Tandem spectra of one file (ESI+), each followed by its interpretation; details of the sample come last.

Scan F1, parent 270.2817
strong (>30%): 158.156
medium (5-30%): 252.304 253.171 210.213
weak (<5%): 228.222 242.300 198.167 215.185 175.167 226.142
Ion formula probably C17H36NO+. tR 3508 s.
Assigned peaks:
158.156 C9H20NO+

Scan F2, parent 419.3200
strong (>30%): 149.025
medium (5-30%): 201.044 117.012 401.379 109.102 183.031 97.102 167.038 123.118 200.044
Ion C26H43O4+, likely [M+H]+ of C26H42O4; structure open. Class: Benzene and substituted derivatives. tR 3520 s.
Assigned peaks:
149.025 C8H5O3+
123.118 C9H15+
109.102 C8H13+
97.102 C7H13+
Structure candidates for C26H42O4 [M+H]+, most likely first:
0.09 Diisononyl phthalate, CC(C)CCCCCCOC(=O)c1ccccc1C(=O)OCCCCCCC(C)C
0.06 Dinonyl phthalate, CCCCCCCCCOC(=O)c1ccccc1C(=O)OCCCCCCCCC
0.06 Octyl decyl phthalate, CCCCCCCCCCOC(=O)c1ccccc1C(=O)OCCCCCCCC
0.04 bis(2-ethylheptyl) benzene-1,2-dicarboxylate, CCCCCC(CC)COC(=O)c1ccccc1C(=O)OCC(CC)CCCCC
0.03 2-octadecoxycarbonylbenzoic acid, CCCCCCCCCCCCCCCCCCOC(=O)c1ccccc1C(=O)O
0.72 other

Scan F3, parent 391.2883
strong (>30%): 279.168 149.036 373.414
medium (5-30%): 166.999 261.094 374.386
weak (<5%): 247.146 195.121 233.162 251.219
The ion is C24H39O4+. A better scan would help confirm this. Some main peaks are unassigned, so the spectrum may be mixed. tR 3522 s.

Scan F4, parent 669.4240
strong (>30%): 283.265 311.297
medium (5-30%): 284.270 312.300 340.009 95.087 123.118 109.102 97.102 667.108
Fragments with one fitting formula: 123.118 C9H15+, 109.102 C8H13+, 97.102 C7H13+, 95.087 C7H11+. Ranked ion formulas (unconfirmed): C34H62NaO11+ 0.11. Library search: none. tR 3537 s.

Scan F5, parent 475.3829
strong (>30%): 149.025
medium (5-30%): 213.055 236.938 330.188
[M+H]+ of C30H50O4; a weak lead is Diundecyl phthalate, CCCCCCCCCCCOC(=O)c1ccccc1C(=O)OCCCCCCCCCCC or something close to it. Class: Benzene and substituted derivatives. tR 3541 s.
Assigned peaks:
149.025 C8H5O3+
Structure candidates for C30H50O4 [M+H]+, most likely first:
0.38 Diundecyl phthalate, CCCCCCCCCCCOC(=O)c1ccccc1C(=O)OCCCCCCCCCCC
0.04 bis(9-methyldecyl) benzene-1,2-dicarboxylate, CC(C)CCCCCCCCOC(=O)c1ccccc1C(=O)OCCCCCCCCC(C)C
0.58 other

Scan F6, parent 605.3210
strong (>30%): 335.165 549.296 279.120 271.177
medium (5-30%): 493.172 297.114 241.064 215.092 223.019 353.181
The ion is C33H51O6P2+. A better scan would help confirm this. tR 3554 s.

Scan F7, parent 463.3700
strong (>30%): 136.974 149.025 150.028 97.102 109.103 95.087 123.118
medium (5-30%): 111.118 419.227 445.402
Fragments with one fitting formula: 123.118 C9H15+, 111.118 C8H15+, 109.103 C8H13+, 97.102 C7H13+, 95.087 C7H11+. No confident formula. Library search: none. tR 3580 s.

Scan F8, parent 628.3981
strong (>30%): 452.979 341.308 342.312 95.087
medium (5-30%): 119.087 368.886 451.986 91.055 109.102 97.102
Fragments with one fitting formula: 119.087 C9H11+, 109.102 C8H13+, 97.102 C7H13+, 95.087 C7H11+, 91.055 C7H7+. Often a marker: 91.055 (benzyl or tropylium); isomers are possible. No confident formula. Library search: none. tR 3587 s.

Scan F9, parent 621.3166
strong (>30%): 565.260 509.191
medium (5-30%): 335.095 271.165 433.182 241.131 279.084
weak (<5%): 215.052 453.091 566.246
The ion is C33H51O7P2+. A better scan would help confirm this. tR 3606 s.

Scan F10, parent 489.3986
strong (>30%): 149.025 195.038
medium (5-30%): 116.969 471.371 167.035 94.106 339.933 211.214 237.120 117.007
Ion formula probably C31H53O4+. tR 3644 s.
Assigned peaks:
167.035 C8H7O4+
149.025 C8H5O3+

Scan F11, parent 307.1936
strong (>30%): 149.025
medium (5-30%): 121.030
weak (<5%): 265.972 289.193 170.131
Ranked ion formulas (unconfirmed): C18H27O4+ 0.48. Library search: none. tR 3650 s.

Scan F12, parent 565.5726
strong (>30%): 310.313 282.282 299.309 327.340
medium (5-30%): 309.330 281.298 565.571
[M+H]+ of C36H72N2O2; probably N-[2-(hexadecanoylamino)ethyl]octadecanamide, CCCCCCCCCCCCCCCCCC(=O)NCCNC(=O)CCCCCCCCCCCCCCC or a near isomer. Class: Fatty Acyls. tR 3657 s.
Assigned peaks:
565.571 precursor
327.340 C20H43N2O+
310.313 C20H40NO+
309.330 C20H41N2+
299.309 C18H39N2O+
282.282 C18H36NO+
281.298 C18H37N2+
Structure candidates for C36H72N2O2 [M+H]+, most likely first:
0.73 N-[2-(hexadecanoylamino)ethyl]octadecanamide, CCCCCCCCCCCCCCCCCC(=O)NCCNC(=O)CCCCCCCCCCCCCCC
0.27 other

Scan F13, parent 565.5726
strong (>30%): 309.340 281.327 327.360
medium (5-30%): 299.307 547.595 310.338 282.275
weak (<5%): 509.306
The ion is C36H73N2O2+. A better scan would help confirm this. tR 3659 s.

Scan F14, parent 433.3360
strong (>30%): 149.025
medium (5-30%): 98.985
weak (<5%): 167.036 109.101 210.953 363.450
Ion formula probably C27H45O4+. tR 3662 s.
Assigned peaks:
149.025 C8H5O3+
Structure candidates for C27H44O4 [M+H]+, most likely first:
0.16 2-O-decyl 1-O-nonyl benzene-1,2-dicarboxylate, CCCCCCCCCCOC(=O)c1ccccc1C(=O)OCCCCCCCCC
0.84 other

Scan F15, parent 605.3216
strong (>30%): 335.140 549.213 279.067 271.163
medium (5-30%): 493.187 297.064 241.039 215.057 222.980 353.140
The ion is C33H51O6P2+. A better scan would help confirm this. tR 3679 s.

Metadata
Species: Mus musculus
MS platform: LTQ Orbitrap Velos
Preparation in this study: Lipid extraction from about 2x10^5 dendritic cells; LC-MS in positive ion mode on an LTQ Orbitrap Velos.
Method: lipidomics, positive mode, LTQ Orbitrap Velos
Time: 4 h
Material: dendritic cells
Treatment: West Nile virus wild type (WNV-NY)
Study: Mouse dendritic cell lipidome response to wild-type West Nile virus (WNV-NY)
